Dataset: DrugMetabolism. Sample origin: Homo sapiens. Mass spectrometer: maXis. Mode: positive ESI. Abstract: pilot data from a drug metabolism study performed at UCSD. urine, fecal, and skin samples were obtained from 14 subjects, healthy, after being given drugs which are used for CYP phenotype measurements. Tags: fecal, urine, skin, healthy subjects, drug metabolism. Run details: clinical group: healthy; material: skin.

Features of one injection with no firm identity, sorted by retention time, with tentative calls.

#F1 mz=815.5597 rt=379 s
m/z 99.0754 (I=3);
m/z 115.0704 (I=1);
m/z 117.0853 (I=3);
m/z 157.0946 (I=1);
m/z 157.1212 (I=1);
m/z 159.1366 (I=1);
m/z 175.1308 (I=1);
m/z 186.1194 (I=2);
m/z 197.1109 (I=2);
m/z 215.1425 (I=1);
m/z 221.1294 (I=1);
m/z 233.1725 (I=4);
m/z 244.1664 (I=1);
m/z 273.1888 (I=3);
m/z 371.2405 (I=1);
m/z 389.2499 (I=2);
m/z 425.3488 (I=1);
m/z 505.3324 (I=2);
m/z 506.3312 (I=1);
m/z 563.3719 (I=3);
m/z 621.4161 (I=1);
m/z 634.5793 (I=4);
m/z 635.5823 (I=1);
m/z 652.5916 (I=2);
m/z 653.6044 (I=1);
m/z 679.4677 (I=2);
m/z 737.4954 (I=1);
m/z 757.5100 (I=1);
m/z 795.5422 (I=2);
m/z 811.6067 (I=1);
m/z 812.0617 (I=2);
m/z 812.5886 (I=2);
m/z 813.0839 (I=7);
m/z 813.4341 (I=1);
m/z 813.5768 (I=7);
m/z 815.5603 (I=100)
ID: Tentative composition C46H81NaO8P+. This ion alone may not settle the call.

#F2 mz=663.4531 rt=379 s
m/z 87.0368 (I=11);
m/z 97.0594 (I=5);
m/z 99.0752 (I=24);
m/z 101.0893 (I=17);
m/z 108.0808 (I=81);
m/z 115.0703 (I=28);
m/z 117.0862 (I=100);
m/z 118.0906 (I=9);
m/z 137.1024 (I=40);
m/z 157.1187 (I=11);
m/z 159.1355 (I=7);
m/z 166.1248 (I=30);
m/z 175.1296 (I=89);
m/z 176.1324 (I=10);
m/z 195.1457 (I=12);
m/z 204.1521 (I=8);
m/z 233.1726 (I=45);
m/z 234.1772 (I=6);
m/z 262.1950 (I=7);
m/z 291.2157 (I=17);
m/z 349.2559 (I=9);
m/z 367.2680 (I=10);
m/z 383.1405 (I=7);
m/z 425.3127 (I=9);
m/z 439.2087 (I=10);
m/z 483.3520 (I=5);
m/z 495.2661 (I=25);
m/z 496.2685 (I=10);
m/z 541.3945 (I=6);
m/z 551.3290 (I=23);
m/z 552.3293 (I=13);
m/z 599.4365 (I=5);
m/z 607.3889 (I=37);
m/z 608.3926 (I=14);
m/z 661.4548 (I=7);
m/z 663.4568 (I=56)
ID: Ion formula C42H64O4P+; adduct and structure open. A better scan would help confirm this. Some main peaks are unassigned, so the spectrum may be mixed.

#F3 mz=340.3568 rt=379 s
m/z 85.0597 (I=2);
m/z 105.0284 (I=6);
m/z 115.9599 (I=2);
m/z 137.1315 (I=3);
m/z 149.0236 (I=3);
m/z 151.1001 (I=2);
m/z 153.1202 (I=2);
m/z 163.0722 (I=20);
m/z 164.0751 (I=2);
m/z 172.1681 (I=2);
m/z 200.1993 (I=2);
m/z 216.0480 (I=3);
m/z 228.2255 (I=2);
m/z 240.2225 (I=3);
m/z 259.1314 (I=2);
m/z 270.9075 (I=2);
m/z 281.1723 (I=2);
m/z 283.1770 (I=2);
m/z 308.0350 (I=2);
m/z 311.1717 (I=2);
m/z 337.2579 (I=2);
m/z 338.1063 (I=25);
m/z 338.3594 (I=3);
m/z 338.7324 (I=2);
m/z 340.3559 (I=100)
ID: Tentative composition C22H46NO+. A better scan would help confirm this.
